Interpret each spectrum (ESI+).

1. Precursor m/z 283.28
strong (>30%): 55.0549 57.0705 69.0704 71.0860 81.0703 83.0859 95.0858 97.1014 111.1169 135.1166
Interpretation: Low-mass fragments fit 83.0859 C6H11+, 81.0703 C6H9+, 71.0860 C5H11+, 69.0704 C5H9+, 57.0705 C4H9+, 55.0549 C4H7+. Eluted at 477 s.

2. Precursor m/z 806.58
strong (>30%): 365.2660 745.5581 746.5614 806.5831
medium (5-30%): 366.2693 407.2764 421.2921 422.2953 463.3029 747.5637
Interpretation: Unknown. Eluted at 477 s.

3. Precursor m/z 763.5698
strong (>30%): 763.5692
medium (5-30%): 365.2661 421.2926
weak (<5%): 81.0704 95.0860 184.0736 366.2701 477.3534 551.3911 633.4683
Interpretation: Low-mass fragments fit 95.0860 C7H11+, 81.0704 C6H9+. Eluted at 479 s.

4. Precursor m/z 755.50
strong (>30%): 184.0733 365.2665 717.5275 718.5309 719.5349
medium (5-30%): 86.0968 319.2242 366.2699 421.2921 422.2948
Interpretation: Low-mass fragments fit 86.0968 C5H12N+. Eluted at 479 s.

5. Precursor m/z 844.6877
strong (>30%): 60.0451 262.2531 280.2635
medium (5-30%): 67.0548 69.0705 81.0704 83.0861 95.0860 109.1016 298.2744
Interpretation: Low-mass fragments fit 109.1016 C8H13+, 95.0860 C7H11+, 83.0861 C6H11+, 81.0704 C6H9+, 69.0705 C5H9+, 67.0548 C5H7+. Eluted at 480 s.

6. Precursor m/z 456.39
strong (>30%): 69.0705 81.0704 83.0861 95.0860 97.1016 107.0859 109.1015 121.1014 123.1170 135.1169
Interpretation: Ion formula probably C31H51O2+. The selected precursor is its M+1 isotope peak. Eluted at 480 s.

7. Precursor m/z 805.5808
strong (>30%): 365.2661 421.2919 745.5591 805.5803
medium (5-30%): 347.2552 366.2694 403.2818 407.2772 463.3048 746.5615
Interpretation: Unassigned. Eluted at 481 s.

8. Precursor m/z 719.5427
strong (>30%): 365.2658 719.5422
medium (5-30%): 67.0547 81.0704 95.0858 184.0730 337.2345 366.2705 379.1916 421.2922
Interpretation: Low-mass fragments fit 95.0858 C7H11+, 81.0704 C6H9+, 67.0547 C5H7+. Eluted at 483 s.

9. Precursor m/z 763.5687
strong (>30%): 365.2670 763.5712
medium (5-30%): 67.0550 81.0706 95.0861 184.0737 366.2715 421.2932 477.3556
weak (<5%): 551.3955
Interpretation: Low-mass fragments fit 95.0861 C7H11+. Eluted at 483 s.

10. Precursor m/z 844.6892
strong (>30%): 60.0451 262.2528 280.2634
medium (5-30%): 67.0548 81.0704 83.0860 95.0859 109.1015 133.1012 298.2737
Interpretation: Low-mass fragments fit 133.1012 C10H13+, 109.1015 C8H13+, 95.0859 C7H11+, 83.0860 C6H11+, 81.0704 C6H9+, 67.0548 C5H7+. Eluted at 484 s.

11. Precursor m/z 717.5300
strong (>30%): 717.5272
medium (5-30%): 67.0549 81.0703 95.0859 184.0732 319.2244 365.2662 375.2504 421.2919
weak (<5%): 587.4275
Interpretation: Low-mass fragments fit 95.0859 C7H11+, 81.0703 C6H9+, 67.0549 C5H7+. Eluted at 485 s.

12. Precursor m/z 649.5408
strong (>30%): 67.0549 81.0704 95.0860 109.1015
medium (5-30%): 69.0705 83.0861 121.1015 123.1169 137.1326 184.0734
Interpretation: Low-mass fragments fit 137.1326 C10H17+, 109.1015 C8H13+, 95.0860 C7H11+, 83.0861 C6H11+, 81.0704 C6H9+, 69.0705 C5H9+, 67.0549 C5H7+. Eluted at 485 s.

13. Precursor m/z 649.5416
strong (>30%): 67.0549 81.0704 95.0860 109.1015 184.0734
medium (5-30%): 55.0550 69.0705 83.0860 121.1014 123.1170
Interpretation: Low-mass fragments fit 109.1015 C8H13+, 95.0860 C7H11+, 83.0860 C6H11+, 81.0704 C6H9+, 69.0705 C5H9+, 67.0549 C5H7+. Eluted at 485 s.

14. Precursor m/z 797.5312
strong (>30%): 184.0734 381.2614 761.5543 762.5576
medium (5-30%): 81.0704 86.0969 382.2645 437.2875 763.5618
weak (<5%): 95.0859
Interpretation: Low-mass fragments fit 86.0969 C5H12N+, 81.0704 C6H9+. Eluted at 486 s.

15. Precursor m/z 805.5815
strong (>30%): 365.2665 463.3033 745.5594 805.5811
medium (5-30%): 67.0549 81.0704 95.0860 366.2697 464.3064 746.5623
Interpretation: Low-mass fragments fit 95.0860 C7H11+, 81.0704 C6H9+, 67.0549 C5H7+. Eluted at 487 s.

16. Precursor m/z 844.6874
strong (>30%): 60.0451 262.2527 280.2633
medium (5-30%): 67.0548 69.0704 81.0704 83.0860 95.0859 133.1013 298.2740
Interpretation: Low-mass fragments fit 133.1013 C10H13+, 95.0859 C7H11+, 83.0860 C6H11+, 81.0704 C6H9+, 69.0704 C5H9+, 67.0548 C5H7+. Eluted at 488 s.

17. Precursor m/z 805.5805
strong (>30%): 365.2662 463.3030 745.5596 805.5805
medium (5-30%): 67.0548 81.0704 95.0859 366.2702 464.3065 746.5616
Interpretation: Low-mass fragments fit 95.0859 C7H11+, 81.0704 C6H9+, 67.0548 C5H7+. Eluted at 490 s.

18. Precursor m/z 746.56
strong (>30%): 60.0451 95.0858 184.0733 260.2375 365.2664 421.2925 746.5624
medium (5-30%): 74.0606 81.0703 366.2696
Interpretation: Low-mass fragments fit 95.0858 C7H11+, 81.0703 C6H9+, 74.0606 C3H8NO+. Eluted at 490 s.

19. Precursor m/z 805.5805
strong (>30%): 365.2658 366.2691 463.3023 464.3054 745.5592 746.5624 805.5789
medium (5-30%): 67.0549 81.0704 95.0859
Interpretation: Low-mass fragments fit 95.0859 C7H11+, 81.0704 C6H9+, 67.0549 C5H7+. Eluted at 491 s.

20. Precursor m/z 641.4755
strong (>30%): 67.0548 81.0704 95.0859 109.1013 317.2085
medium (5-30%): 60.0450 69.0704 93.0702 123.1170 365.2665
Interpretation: Low-mass fragments fit 109.1013 C8H13+, 95.0859 C7H11+, 93.0702 C7H9+, 81.0704 C6H9+, 69.0704 C5H9+, 67.0548 C5H7+, 60.0450 C2H6NO+. Eluted at 491 s.

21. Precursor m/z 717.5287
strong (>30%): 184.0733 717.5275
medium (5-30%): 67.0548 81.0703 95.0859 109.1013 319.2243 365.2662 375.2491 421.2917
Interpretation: Low-mass fragments fit 109.1013 C8H13+, 95.0859 C7H11+, 81.0703 C6H9+, 67.0548 C5H7+. Eluted at 491 s.

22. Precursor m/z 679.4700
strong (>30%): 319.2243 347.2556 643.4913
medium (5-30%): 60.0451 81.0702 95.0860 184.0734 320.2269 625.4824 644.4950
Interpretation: Low-mass fragments fit 95.0860 C7H11+, 81.0702 C6H9+. Eluted at 491 s.

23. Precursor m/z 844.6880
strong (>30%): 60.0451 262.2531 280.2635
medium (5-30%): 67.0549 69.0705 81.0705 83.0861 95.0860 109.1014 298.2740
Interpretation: Low-mass fragments fit 109.1014 C8H13+, 95.0860 C7H11+, 83.0861 C6H11+, 81.0705 C6H9+, 69.0705 C5H9+, 67.0549 C5H7+. Eluted at 492 s.

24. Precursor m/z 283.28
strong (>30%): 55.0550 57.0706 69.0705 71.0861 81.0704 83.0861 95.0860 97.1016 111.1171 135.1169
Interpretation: Low-mass fragments fit 83.0861 C6H11+, 81.0704 C6H9+, 71.0861 C5H11+, 69.0705 C5H9+. Eluted at 492 s.

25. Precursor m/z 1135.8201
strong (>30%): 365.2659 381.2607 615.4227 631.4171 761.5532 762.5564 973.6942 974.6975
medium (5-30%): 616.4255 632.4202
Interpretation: Unknown. Eluted at 493 s.

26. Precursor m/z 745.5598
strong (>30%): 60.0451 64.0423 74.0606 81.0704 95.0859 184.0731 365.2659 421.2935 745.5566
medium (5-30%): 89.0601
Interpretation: Low-mass fragments fit 95.0859 C7H11+, 89.0601 C4H9O2+, 81.0704 C6H9+, 74.0606 C3H8NO+, 60.0451 C2H6NO+. Eluted at 493 s.

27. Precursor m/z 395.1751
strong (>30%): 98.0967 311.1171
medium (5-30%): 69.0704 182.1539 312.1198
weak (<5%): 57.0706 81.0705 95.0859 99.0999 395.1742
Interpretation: Low-mass fragments fit 98.0967 C6H12N+, 69.0704 C5H9+. Eluted at 493 s.

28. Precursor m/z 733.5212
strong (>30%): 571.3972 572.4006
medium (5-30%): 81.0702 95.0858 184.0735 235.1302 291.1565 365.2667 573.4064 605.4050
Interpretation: Low-mass fragments fit 95.0858 C7H11+, 81.0702 C6H9+. Eluted at 494 s.

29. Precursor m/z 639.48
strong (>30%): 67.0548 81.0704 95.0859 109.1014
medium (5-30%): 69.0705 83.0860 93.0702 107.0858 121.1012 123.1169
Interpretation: Low-mass fragments fit 109.1014 C8H13+, 107.0858 C8H11+, 95.0859 C7H11+, 93.0702 C7H9+, 83.0860 C6H11+, 81.0704 C6H9+, 69.0705 C5H9+, 67.0548 C5H7+. Eluted at 494 s.

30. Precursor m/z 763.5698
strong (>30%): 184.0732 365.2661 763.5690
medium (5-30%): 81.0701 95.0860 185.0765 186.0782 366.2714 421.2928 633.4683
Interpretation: Low-mass fragments fit 95.0860 C7H11+, 81.0701 C6H9+. Eluted at 494 s.

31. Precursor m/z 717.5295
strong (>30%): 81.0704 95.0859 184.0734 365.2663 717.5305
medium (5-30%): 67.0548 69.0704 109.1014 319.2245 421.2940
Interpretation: Low-mass fragments fit 109.1014 C8H13+, 95.0859 C7H11+, 81.0704 C6H9+, 69.0704 C5H9+, 67.0548 C5H7+. Eluted at 495 s.

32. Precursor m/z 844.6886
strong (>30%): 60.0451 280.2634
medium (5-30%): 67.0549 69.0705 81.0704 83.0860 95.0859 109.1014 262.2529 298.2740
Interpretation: Low-mass fragments fit 109.1014 C8H13+, 95.0859 C7H11+, 83.0860 C6H11+, 81.0704 C6H9+, 69.0705 C5H9+. Eluted at 495 s.

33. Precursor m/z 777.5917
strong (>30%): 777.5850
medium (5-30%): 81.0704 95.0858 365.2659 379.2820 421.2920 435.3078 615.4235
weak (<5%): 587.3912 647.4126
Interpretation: Low-mass fragments fit 95.0858 C7H11+, 81.0704 C6H9+. Eluted at 495 s.

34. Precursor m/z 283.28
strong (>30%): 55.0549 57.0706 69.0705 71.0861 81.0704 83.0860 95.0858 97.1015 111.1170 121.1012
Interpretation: Low-mass fragments fit 83.0860 C6H11+, 81.0704 C6H9+, 71.0861 C5H11+, 69.0705 C5H9+. Eluted at 496 s.

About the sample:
Organism or sample type: Euphorbiaceae
Acquired on: Q-Exactive Plus
Preparation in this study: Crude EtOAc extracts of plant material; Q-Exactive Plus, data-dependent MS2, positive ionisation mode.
This injection: method: Q-Exactive Plus, ddMS2, positive mode; extract: ethyl acetate; material: plant crude extract; setting: New Caledonia
Project: New Caledonian Euphorbiaceae part1
Accession: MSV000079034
